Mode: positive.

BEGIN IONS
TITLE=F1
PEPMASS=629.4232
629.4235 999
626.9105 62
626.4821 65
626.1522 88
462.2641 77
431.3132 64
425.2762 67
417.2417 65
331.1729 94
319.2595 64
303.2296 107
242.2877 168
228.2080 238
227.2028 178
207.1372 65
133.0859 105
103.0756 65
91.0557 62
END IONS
Best ion formula, uncertain: C34H61O10+. This scan alone may not settle the call. Eluted at 6.7 min.

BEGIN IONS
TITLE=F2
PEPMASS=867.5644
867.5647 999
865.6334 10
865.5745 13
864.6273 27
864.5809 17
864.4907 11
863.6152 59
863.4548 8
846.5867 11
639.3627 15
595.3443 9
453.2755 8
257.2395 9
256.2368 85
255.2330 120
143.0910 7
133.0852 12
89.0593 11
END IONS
Best ion formula, uncertain: C42H84NaO16+. Another ion of the same compound would help confirm this. Eluted at 6.8 min.

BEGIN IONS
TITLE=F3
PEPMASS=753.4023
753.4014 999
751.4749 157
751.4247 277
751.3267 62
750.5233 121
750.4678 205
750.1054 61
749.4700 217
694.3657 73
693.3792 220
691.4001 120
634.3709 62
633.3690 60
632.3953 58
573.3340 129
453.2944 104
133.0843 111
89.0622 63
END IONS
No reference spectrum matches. No confident formula. Mass differences fit C2H4O2 to 693.3792. Eluted at 6.7 min.

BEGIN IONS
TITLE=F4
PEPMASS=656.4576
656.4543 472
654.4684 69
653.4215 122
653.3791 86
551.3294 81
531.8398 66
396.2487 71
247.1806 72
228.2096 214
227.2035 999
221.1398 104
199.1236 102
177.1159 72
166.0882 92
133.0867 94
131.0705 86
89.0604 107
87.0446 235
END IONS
Best ion formula, uncertain: C32H66NO12+. Some main peaks are unassigned, so the spectrum may be mixed. Eluted at 6.7 min.

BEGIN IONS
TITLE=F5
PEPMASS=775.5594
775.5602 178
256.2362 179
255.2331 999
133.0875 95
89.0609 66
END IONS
Best ion formula, uncertain: C39H81O14+. The selected precursor is its M+2 isotope peak. Eluted at 6.8 min.

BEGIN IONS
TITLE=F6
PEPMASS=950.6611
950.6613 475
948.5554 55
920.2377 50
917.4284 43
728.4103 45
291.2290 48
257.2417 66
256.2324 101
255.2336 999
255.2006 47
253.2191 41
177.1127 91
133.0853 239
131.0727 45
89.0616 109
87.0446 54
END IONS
Ion formula C46H96NO18+; adduct and structure open. This scan alone may not settle the call. Eluted at 6.8 min.

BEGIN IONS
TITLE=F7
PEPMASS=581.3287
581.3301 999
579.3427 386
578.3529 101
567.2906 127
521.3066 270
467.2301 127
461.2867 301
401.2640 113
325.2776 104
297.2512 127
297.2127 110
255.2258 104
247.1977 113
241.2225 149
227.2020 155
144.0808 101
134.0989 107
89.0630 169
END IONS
Best ion formula, uncertain: C31H49O10+. This scan alone may not settle the call. Eluted at 6.6 min.

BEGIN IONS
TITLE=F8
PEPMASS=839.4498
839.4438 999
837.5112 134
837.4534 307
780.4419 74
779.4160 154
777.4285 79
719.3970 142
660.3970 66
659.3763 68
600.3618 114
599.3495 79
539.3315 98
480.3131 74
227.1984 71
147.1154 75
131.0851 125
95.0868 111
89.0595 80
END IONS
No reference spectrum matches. No confident formula. Small ions: 131.0851 C10H11+, 89.0595 C4H9O2+. Eluted at 6.7 min.

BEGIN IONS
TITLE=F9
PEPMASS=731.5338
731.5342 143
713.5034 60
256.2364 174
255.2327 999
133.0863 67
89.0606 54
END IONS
Best ion formula, uncertain: C37H77O13+. The selected precursor is its M+2 isotope peak. Estimated probability 0.71. Eluted at 6.8 min.

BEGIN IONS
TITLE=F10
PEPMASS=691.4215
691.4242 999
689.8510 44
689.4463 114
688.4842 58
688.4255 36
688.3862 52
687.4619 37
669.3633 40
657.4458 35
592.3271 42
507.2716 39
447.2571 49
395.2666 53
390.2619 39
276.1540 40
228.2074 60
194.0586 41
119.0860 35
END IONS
Best ion formula, uncertain: C33H64NaO13+. Another ion of the same compound would help confirm this. Eluted at 6.7 min.

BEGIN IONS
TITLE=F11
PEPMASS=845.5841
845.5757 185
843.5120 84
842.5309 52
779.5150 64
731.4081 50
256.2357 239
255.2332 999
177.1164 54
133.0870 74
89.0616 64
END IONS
Best ion formula, uncertain: C42H85O16+. Another ion of the same compound would help confirm this. Eluted at 6.8 min.

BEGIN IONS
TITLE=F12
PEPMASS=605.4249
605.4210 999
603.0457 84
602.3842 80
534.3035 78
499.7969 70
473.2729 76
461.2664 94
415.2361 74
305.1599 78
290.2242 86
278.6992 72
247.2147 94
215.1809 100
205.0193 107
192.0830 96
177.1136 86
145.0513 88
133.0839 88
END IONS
Best ion formula, uncertain: C30H62NaO10+. This scan alone may not settle the call. Eluted at 6.6 min.

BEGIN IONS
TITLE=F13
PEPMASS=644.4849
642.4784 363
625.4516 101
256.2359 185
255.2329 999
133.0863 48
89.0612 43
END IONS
Best ion formula, uncertain: C34H71KNO7+. Another ion of the same compound would help confirm this. Estimated probability 0.75. Eluted at 6.9 min.
Peaks:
  255.2329 = C16H31O2+

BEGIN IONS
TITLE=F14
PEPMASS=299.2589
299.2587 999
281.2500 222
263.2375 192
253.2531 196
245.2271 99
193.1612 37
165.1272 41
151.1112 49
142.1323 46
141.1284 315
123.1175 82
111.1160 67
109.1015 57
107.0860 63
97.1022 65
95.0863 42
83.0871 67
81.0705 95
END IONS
Ion C18H35O3+, likely [M+H]+ of C18H34O3; structure open. Likely class: Fatty Acyls. Estimated probability 0.89. Eluted at 6.6 min.
Ranked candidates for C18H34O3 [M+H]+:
  10-Oxooctadecanoic acid, CCCCCCCCC(=O)CCCCCCCCC(=O)O 0.26
  FA 18:1+1O, CCCCCCCCC1OC1CCCCCCCC(=O)O 0.05
  none of these 0.69
Peaks:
  81.0705 = C6H9+
  95.0863 = C7H11+
  107.0860 = C8H11+
  109.1015 = C8H13+
  111.1160 = C8H15+
  123.1175 = C9H15+
  151.1112 = C10H15O+
  245.2271 = C18H29+ loss of 3 H2O
  253.2531 = C17H33O+ loss of CH2O2
  263.2375 = C18H31O+ loss of 2 H2O
  299.2587 = C18H35O3+ precursor

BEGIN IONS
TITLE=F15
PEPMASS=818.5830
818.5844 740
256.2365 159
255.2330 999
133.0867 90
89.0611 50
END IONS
Best ion formula, uncertain: C40H84NO15+. This scan alone may not settle the call. Eluted at 6.8 min.

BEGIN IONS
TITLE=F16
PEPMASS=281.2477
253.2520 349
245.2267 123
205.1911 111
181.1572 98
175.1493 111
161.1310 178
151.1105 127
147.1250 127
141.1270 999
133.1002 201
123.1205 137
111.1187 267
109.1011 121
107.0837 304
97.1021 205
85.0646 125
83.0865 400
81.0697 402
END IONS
Ion formula C18H33O2+; adduct and structure open. This scan alone may not settle the call. Estimated probability 0.96. Eluted at 6.6 min.
Peaks:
  81.0697 = C6H9+
  85.0646 = C5H9O+
  109.1011 = C8H13+
  141.1270 = C9H17O+
  151.1105 = C10H15O+
  181.1572 = C12H21O+
  245.2267 = C18H29+ loss of 2 H2O
  253.2520 = C17H33O+ loss of CO

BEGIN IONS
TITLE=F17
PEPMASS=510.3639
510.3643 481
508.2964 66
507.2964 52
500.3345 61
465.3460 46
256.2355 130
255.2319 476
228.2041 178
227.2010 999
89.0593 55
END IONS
Best ion formula, uncertain: C25H52NO9+. Estimated probability 0.66. Eluted at 6.8 min.
Ranked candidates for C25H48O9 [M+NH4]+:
  CCCCCCCCCCCC(=O)OCCOCCOCCOCCOCCOCC(=O)OC 0.42
  CCCCCCCCCCCC(=O)OCCOCCOCCOCCOCCOCCC(=O)O 0.12
  none of these 0.46
Peaks:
  89.0593 = C4H9O2+
  227.2010 = C14H27O2+
  255.2319 = C16H31O2+
  510.3643 = C25H52NO9+ precursor

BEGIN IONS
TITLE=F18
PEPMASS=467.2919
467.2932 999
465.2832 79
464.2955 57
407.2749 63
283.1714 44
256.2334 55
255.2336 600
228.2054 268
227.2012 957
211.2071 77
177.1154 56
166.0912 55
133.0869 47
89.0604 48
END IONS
Tentatively Menaquinone-4, CC(C)=CCCC(C)=CCCC(C)=CCCC(C)=CCC1=C(C)C(=O)c2ccccc2C1=O (C31H40O2, [M+Na]+). This scan alone may not settle the call. Estimated probability 0.53. Eluted at 6.8 min.
Ranked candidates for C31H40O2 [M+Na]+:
  Menaquinone-4, CC(C)=CCCC(C)=CCCC(C)=CCCC(C)=CCC1=C(C)C(=O)c2ccccc2C1=O 0.53
  none of these 0.47
Peaks:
  227.2012 = C14H27O2+
  407.2749 = C31H35+ loss of H5NaO2
  467.2932 = C31H40NaO2+ precursor

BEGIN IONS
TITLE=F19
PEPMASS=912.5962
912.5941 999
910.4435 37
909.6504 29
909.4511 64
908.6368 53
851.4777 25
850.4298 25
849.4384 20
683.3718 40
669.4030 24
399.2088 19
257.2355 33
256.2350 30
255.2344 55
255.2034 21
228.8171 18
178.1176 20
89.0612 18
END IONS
Best ion formula, uncertain: C49H87NO12P+. This scan alone may not settle the call. Eluted at 6.8 min.

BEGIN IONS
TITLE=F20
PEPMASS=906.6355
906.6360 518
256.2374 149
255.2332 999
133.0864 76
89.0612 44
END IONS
Best ion formula, uncertain: C62H84NO4+. Another ion of the same compound would help confirm this. Eluted at 6.8 min.

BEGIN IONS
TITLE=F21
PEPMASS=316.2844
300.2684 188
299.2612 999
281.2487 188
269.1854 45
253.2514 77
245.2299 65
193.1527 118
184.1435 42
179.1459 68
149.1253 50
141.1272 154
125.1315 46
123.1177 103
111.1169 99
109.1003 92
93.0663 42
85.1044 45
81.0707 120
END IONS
Ion C18H38NO3+, likely [M+NH4]+ of C18H34O3; structure open. Eluted at 6.6 min.

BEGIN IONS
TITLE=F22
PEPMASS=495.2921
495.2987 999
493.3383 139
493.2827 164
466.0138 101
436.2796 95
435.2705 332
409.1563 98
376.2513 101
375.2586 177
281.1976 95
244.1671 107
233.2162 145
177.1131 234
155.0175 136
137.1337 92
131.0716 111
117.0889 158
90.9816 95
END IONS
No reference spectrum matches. No confident formula. Mass differences fit C2H4O2 to 435.2705. Eluted at 6.6 min.

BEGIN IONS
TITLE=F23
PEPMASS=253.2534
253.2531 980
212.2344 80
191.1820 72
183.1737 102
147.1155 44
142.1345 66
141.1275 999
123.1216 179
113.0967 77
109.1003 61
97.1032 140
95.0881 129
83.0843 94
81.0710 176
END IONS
Ion C17H33O+, likely [M+H]+ of C17H32O; structure open. This scan alone may not settle the call. Estimated probability 0.80. Eluted at 6.6 min.
Peaks:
  109.1003 = C8H13+
  113.0967 = C7H13O+
  141.1275 = C9H17O+
  183.1737 = C12H23O+ loss of C5H10
  253.2531 = C17H33O+ precursor

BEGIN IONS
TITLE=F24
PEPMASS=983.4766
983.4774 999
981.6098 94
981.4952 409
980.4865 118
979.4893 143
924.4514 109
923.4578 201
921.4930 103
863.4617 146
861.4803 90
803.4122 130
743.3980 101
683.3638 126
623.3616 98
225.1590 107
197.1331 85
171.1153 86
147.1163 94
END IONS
Best ion formula, uncertain: C47H76NaO20+. This scan alone may not settle the call. Eluted at 6.6 min.

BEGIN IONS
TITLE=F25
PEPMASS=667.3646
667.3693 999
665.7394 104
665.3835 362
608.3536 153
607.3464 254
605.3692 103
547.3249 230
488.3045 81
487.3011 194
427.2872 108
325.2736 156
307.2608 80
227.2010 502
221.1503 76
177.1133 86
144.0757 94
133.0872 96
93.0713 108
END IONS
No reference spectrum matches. No confident formula. Mass differences fit C6H12O6 to 487.3011. Small ions: 144.0757 C5H10N3O2+. Eluted at 6.7 min.

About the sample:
Organism: Homo sapiens
MS platform: maXis
Study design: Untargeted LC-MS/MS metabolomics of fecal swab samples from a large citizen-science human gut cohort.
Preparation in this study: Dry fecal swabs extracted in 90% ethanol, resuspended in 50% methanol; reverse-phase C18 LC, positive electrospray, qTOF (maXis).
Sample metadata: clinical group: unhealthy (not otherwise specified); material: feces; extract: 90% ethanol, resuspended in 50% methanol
Dataset: AmericanGut3K dataset
Accession: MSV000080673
